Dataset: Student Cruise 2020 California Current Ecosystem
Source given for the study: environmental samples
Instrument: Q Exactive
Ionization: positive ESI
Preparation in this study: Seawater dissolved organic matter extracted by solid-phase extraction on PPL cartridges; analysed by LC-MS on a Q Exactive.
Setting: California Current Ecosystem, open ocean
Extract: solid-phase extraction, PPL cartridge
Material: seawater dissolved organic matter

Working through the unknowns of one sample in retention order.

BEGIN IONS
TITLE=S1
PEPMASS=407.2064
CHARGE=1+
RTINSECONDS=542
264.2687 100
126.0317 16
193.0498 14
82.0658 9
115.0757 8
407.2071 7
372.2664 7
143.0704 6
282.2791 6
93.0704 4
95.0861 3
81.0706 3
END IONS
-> C22H31O7+; most likely C22H30O7 as [M+H]+. No structure assigned. Much of the strong signal is not assigned to this ion.

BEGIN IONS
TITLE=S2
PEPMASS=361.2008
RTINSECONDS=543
361.2003 100 precursor
228.2232 65
283.1698 63 C19H23O2+ (C2H6O3 lost)
343.1904 60 C21H27O4+ (H2O lost)
329.1754 58 C20H25O4+ (CH4O lost)
107.0859 48 C8H11+
311.1628 47
145.1013 44 C11H13+
82.0658 42
119.0860 39 C9H11+
105.0702 39 C8H9+
171.1172 38 C13H15+
269.1539 37 C18H21O2+ (C3H8O3 lost)
226.2169 37
157.1011 36 C12H13+
301.1805 35 C19H25O3+ (C2H4O2 lost)
329.1387 33
95.0861 33 C7H11+
159.1166 32 C12H15+
133.1010 32
283.1333 32 C18H19O3+ (C3H10O2 lost)
81.0705 31 C6H9+
END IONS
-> Composition C21H29O5+; not identified further.

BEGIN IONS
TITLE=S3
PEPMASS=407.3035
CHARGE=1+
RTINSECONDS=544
264.2686 100 C18H34N+
115.0757 33
143.0703 27
126.0317 16 C2H9NO3P+
193.0498 13
372.2653 9
93.0704 9 C7H9+
375.1802 9
107.0859 8 C8H11+
95.0862 8 C7H11+
81.0705 8 C6H9+
297.1490 8
105.0705 7 C8H9+
159.1171 7 C12H15+
249.1105 7
121.1013 7 C9H13+
269.1540 7
119.0857 7 C9H11+
357.1699 7
82.0658 7 C5H8N+
315.1609 7
95.0496 6 C6H7O+
END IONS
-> Best ion formula, uncertain: C20H44N2O4P+. This ion alone may not settle the call.

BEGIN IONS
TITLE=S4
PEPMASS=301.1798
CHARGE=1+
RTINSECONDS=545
301.1803 100 precursor
240.2321 61
283.1695 53 C19H23O2+ (H2O lost)
237.1636 17 C18H21+ (CH2O2 + H2O lost)
255.1743 17 C18H23O+ (CH2O2 lost)
241.1213 16
199.1123 15 C14H15O+
119.0859 14 C9H11+
133.1014 14
121.1015 14 C9H13+
171.1169 13 C13H15+
95.0860 13 C7H11+
145.1013 13 C11H13+
93.0705 12 C7H9+
283.1339 11
241.1598 11 C17H21O+ (C2H4O2 lost)
213.1268 11
131.0856 11 C10H11+
81.0706 10 C6H9+
185.0961 10 C13H13O+
157.1010 10 C12H13+
107.0859 10 C8H11+
END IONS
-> Composition C19H25O3+; not identified further.

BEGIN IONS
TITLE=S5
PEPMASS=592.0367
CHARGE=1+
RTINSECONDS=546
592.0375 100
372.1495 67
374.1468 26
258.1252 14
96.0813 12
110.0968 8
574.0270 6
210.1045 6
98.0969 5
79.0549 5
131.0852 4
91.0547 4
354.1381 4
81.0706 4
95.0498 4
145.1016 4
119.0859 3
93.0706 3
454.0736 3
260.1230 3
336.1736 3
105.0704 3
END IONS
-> Low-mass fragments fit 145.1016 C11H13+, 119.0859 C9H11+, 110.0968 C7H12N+, 98.0969 C6H12N+, 96.0813 C6H10N+, 95.0498 C6H7O+, 91.0547 C7H7+, 79.0549 C6H7+.

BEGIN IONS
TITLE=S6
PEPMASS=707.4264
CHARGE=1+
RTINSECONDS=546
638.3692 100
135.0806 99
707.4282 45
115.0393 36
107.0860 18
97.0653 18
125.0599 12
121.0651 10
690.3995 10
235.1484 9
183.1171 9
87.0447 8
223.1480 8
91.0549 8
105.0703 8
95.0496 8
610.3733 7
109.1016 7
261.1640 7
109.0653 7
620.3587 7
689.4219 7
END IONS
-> Ranked ion formulas (unconfirmed): C41H59N2O8+ (score 0.63, explains 89%); C33H63N4O10S+ (score 0.14, explains 100%). If C41H59N2O8+: fragments: 638.3692 C37H52NO8+, 620.3587 C37H50NO7+, 261.1640 C20H21+, 235.1484 C18H19+, 223.1480 C17H19+, 183.1171 C14H15+, 135.0806 C9H11O+, 125.0599 C7H9O2+, 121.0651 C8H9O+, 115.0393 C5H7O3+, 109.1016 C8H13+, 109.0653 C7H9O+, 107.0860 C8H11+, 105.0703 C8H9+, 97.0653 C6H9O+, 95.0496 C6H7O+, 91.0549 C7H7+, 87.0447 C4H7O2+.

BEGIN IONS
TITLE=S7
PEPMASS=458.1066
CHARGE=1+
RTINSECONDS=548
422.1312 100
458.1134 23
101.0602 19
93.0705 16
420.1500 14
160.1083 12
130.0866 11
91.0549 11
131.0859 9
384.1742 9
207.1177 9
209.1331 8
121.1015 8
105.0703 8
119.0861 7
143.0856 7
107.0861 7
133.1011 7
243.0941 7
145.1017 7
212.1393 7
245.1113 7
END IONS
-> Precursor loses HCl to 422.1312. Low-mass fragments fit 160.1083 C6H14N3O2+, 145.1017 C11H13+, 143.0856 C11H11+, 131.0859 C10H11+, 130.0866 C6H12NO2+, 121.1015 C9H13+, 119.0861 C9H11+, 107.0861 C8H11+, 105.0703 C8H9+, 101.0602 C5H9O2+, 93.0705 C7H9+, 91.0549 C7H7+.

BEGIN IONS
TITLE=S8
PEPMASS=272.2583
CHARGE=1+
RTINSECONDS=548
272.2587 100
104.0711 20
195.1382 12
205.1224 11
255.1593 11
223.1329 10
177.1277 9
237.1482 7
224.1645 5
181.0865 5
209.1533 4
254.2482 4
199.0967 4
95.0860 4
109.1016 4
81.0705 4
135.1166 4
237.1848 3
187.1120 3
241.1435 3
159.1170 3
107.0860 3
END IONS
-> C16H34NO2+; most likely C16H33NO2 as [M+H]+. No structure assigned.
